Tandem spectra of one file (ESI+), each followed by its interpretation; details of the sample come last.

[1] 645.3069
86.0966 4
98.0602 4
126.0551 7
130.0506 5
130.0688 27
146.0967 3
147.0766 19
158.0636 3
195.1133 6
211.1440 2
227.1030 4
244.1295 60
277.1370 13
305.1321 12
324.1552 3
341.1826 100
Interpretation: Small ions: 147.0766 C5H11N2O3+, 126.0551 C6H8NO2+. RT = 177 s

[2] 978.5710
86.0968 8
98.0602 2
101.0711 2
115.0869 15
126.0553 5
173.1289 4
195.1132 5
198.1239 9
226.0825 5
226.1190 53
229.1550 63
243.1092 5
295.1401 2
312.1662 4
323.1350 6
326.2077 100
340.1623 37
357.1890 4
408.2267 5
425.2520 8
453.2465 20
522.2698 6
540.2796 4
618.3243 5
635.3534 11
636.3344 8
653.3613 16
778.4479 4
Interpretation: Small ions: 126.0553 C6H8NO2+, 115.0869 C5H11N2O+, 86.0968 C5H12N+. RT = 171 s

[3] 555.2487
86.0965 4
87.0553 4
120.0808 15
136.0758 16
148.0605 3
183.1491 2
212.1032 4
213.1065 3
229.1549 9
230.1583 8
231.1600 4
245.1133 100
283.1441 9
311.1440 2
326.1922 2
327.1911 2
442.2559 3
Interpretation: Small ions: 136.0758 C8H10NO+, 120.0808 C8H10N+. Formula candidates: C25H39N4O8S+ 0.13. RT = 139 s

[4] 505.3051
86.0967 13 C5H12N+
116.0708 3
136.0759 21 C8H10NO+
169.1341 5 C9H17N2O+
183.1497 4
197.1287 2
217.1368 3
229.1551 100 C11H21N2O3+
243.1343 3
249.1600 11 C14H21N2O2+
277.1550 3
Interpretation: Tentatively CCC(C)C(NC(=O)C1CCCN1C(=O)C(NC(=O)C(N)Cc1ccc(O)cc1)C(C)CC)C(=O)O or a related isomer (C26H40N4O6, [M+H]+). Confidence 0.53. RT = 157 s.
Candidates for C26H40N4O6 [M+H]+, with the chance of each: 0.38 CCC(C)C(NC(=O)C1CCCN1C(=O)C(NC(=O)C(N)Cc1ccc(O)cc1)C(C)CC)C(=O)O; 0.03 CCC(C)C(NC(=O)C1CCCN1C(=O)C(CC(C)C)NC(=O)C(N)Cc1ccc(O)cc1)C(=O)O (in silico); 0.03 CCC(C)C(NC(=O)C(N)Cc1ccc(O)cc1)C(=O)N1CCCC1C(=O)NC(CC(C)C)C(=O)O (in silico); 0.56 not listed

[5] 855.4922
168.9236 5
213.2444 5
231.2856 5
271.2270 21 C16H31O3+
272.2305 10
313.3868 5
368.2050 34 C17H31NNaO6+
439.2426 100
542.6622 6
779.0652 6
Interpretation: Best ion formula, uncertain: C40H72N4NaO14+. Another ion of the same compound would help confirm this. Confidence 0.51. RT = 265 s

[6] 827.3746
86.0968 10 C5H12N+
129.1022 7 C6H13N2O+
197.9481 6
229.1550 10 C11H21N2O3+
463.0932 6
595.2719 9
728.3152 9 C33H49N6NaO9S+•
825.5526 6
827.3728 100 C37H56N8NaO10S+ (precursor)
Interpretation: Likely formula C37H56N8O10S ([M+Na]+, ion C37H56N8NaO10S+). Another ion of the same compound would help confirm this. Confidence 0.87. RT = 157 s

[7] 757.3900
86.0965 8 C5H12N+
110.0714 4 C5H8N3+
147.8786 3
160.9208 4
183.1485 5 C10H19N2O+
197.1279 6 C10H17N2O2+
203.7886 4
229.1552 6 C11H21N2O3+
263.1397 6 C14H19N2O3+
370.1353 4
465.4175 5
513.2615 6
614.3309 15 C33H45N5NaO5+ (C6H9NO3 lost)
660.3345 22
757.3887 100 C39H54N6NaO8+ (precursor)
Interpretation: Composition C39H54N6NaO8+; not identified further. This scan alone may not settle the call. Confidence 0.92. RT = 185 s

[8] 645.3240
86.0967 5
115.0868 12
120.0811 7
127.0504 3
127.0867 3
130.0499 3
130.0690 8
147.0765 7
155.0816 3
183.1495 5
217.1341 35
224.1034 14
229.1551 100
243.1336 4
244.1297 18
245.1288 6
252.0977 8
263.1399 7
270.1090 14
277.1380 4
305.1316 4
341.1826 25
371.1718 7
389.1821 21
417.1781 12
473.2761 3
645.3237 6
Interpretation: Small ions: 147.0765 C5H11N2O3+, 120.0811 C8H10N+, 115.0868 C5H11N2O+. RT = 173 s

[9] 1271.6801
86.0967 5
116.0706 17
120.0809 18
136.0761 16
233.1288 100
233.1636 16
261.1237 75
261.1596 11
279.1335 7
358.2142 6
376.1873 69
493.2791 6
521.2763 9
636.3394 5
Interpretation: Small ions: 136.0761 C8H10NO+, 120.0809 C8H10N+, 116.0706 C5H10NO2+. RT = 166 s

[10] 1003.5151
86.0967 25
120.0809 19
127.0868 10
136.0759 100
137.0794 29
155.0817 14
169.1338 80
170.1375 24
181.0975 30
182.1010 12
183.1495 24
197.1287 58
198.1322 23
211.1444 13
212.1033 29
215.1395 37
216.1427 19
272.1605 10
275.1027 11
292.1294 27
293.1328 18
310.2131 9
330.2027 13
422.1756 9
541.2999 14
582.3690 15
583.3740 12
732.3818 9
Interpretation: Best ion formula, uncertain: C50H69N10O12+. What was isolated is the M+2 isotope of that ion. Confidence 0.63. RT = 159 s

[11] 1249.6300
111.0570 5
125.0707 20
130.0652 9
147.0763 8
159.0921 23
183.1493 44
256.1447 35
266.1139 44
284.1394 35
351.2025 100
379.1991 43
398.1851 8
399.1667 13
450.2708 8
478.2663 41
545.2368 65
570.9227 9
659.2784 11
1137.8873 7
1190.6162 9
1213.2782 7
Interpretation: Small ions: 159.0921 C10H11N2+, 147.0763 C5H11N2O3+, 130.0652 C9H8N+, 125.0707 C6H9N2O+. RT = 193 s

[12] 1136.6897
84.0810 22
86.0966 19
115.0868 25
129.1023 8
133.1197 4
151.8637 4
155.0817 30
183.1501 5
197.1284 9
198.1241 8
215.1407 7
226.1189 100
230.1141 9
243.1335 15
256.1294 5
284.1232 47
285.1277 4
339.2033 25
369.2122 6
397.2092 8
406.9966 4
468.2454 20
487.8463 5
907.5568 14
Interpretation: Small ions: 155.0817 C7H11N2O2+, 129.1023 C6H13N2O+, 115.0868 C5H11N2O+, 86.0966 C5H12N+, 84.0810 C5H10N+. RT = 153 s

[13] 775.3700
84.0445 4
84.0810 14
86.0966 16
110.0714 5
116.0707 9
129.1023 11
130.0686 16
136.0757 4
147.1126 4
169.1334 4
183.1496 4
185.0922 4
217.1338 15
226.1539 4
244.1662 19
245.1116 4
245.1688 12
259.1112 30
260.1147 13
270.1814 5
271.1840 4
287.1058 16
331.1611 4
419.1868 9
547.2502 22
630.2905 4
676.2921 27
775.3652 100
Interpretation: Small ions: 169.1334 C9H17N2O+, 147.1126 C6H15N2O2+, 136.0757 C8H10NO+, 129.1023 C6H13N2O+, 116.0707 C5H10NO2+, 110.0714 C5H8N3+, 86.0966 C5H12N+, 84.0810 C5H10N+, 84.0445 C4H6NO+. RT = 147 s

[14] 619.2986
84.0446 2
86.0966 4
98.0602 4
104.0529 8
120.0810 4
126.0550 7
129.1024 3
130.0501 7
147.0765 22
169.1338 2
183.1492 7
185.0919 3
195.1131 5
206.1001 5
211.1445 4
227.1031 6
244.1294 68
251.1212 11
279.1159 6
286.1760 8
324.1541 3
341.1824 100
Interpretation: Small ions: 147.0765 C5H11N2O3+, 130.0501 C5H8NO3+, 126.0550 C6H8NO2+. RT = 131 s

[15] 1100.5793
115.0866 4
120.0806 7 C8H10N+
127.0865 11 C6H11N2O+
133.0611 5 C4H9N2O3+
136.0758 23 C8H10NO+
155.0816 89 C7H11N2O2+
169.1340 6 C9H17N2O+
183.1493 100 C10H19N2O+
197.1289 5 C10H17N2O2+
211.1447 8 C11H19N2O2+
213.0874 10 C9H13N2O4+
217.1338 46 C13H17N2O+
224.1396 4
230.1137 62 C9H16N3O4+
233.1281 4 C13H17N2O2+
235.1444 21 C13H19N2O2+
240.1708 21 C12H22N3O2+
245.1286 22 C14H17N2O2+
252.1345 35 C12H18N3O3+
261.1241 4
263.1392 18 C14H19N2O3+
337.2236 82
360.1922 4
365.2191 36
577.2969 6
594.3251 33
609.3369 4
838.4506 7
Interpretation: Tentatively CCC(C)C(NC(=O)C1CCCN1C(=O)CNC(=O)C1CCCN1C(=O)C(Cc1ccccc1)NC(=O)C1CCCN1C(=O)C(Cc1ccc(O)cc1)NC(=O)C(N)C(C)C)C(=O)N1CCCC1C(=O)NC(CC(N)=O)C(=O)O or a related isomer (C55H77N11O13, [M+H]+). Class: Carboxylic acids and derivatives. Confidence 0.51. RT = 180 s.
Candidates for C55H77N11O13 [M+H]+, with the chance of each: 0.20 CCC(C)C(NC(=O)C1CCCN1C(=O)CNC(=O)C1CCCN1C(=O)C(Cc1ccccc1)NC(=O)C1CCCN1C(=O)C(Cc1ccc(O)cc1)NC(=O)C(N)C(C)C)C(=O)N1CCCC1C(=O)NC(CC(N)=O)C(=O)O; 0.80 not listed

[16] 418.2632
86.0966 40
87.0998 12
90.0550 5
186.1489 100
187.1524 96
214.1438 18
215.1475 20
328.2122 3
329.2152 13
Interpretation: Best ion formula, uncertain: C20H37N2O7+. What was isolated is the M+1 isotope of that ion. Confidence 0.78. RT = 264 s

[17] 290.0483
160.0396 5 C9H6NO2+ (C5H6O2S lost)
210.0547 2
216.0122 11 C11H6NO2S+ (C3H6O2 lost)
227.0161 7 C13H7O2S+ (CH5NO2 lost)
244.0429 100 C13H10NO2S+ (CH2O2 lost)
248.1393 34
290.0480 64 C14H12NO4S+ (precursor)
Interpretation: Likely formula C14H11NO4S ([M+H]+, ion C14H12NO4S+). Confidence 0.85. RT = 226 s

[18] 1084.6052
98.0601 5 C5H8NO+
101.0711 5 C4H9N2O+
119.0817 7 C4H11N2O2+
126.0551 7 C6H8NO2+
169.1337 39 C9H17N2O+
171.1493 5 C9H19N2O+
195.0766 5 C9H11N2O3+
195.1131 5 C10H15N2O2+
197.1285 56 C10H17N2O2+
199.1077 5 C9H15N2O3+
199.1441 5 C10H19N2O2+
212.1032 5 C9H14N3O3+
213.0871 7 C9H13N2O4+
230.1138 21 C9H16N3O4+
263.1391 65 C14H19N2O3+
280.1653 6 C14H22N3O3+
296.1968 29 C15H26N3O3+
298.1758 11 C14H24N3O4+
313.1507 4
331.1611 8
360.1922 100
367.2703 4
379.2343 4
395.2668 7
397.2451 6
608.3416 4
707.4089 12
725.4200 12
Interpretation: Tentatively CC(C)C(NC(=O)C(NC(=O)C1CCCN1C(=O)C(NC(=O)C(CCC(N)=O)NC(=O)C(N)C(C)O)C(C)O)C(C)C)C(=O)NC(C(=O)N1CCCC1C(=O)N1CCCC1C(=O)NC(Cc1ccccc1)C(=O)O)C(C)C or a related isomer (C52H81N11O14, [M+H]+). Class: Carboxylic acids and derivatives. Confidence 0.51. RT = 181 s.
Candidates for C52H81N11O14 [M+H]+, with the chance of each: 0.35 CC(C)C(NC(=O)C(NC(=O)C1CCCN1C(=O)C(NC(=O)C(CCC(N)=O)NC(=O)C(N)C(C)O)C(C)O)C(C)C)C(=O)NC(C(=O)N1CCCC1C(=O)N1CCCC1C(=O)NC(Cc1ccccc1)C(=O)O)C(C)C; 0.65 not listed

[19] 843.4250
120.0809 1
127.0860 1
191.1157 1
195.0748 3
211.1046 1
229.1564 5 C14H22NaO+
235.0698 1
244.1286 1
294.1440 1
304.1997 4 C15H27N3NaO2+
308.1579 5
361.2209 1
407.2268 17
431.1895 1
458.2109 1
503.3029 1
504.2801 32
508.4570 1
544.2751 1
601.2985 1
603.3484 18
647.3028 3
744.3534 15 C33H51N7NaO11+ (C5H9NO lost)
843.4232 100 C38H60N8NaO12+ (precursor)
Interpretation: Best ion formula, uncertain: C38H60N8NaO12+. Confidence 0.58. RT = 167 s.
Candidates for C38H60N8O12 [M+Na]+, with the chance of each: 0.10 CC(C)CC(NC(=O)C(NC(=O)C1CCCN1C(=O)C(CCC(=O)O)NC(=O)C1CCC(=O)N1)C(C)C)C(=O)NCC(=O)N1CCCC1C(=O)NC(C(=O)O)C(C)C (in silico); 0.90 not listed

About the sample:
Source: Bacillus cereus
Instrument: Q Exactive
Study design: Bacillus cereus AH187 wild type and mutant strains were grown on solid LB medium for 48 h. The design compares mutants with the wild type by untargeted mass spectrometry.
Preparation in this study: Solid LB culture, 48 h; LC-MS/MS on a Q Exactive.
Genotype: tasA mutant
Strain: AH187
Medium: LB agar
Time: 48 h
Study: Baccereus
MassIVE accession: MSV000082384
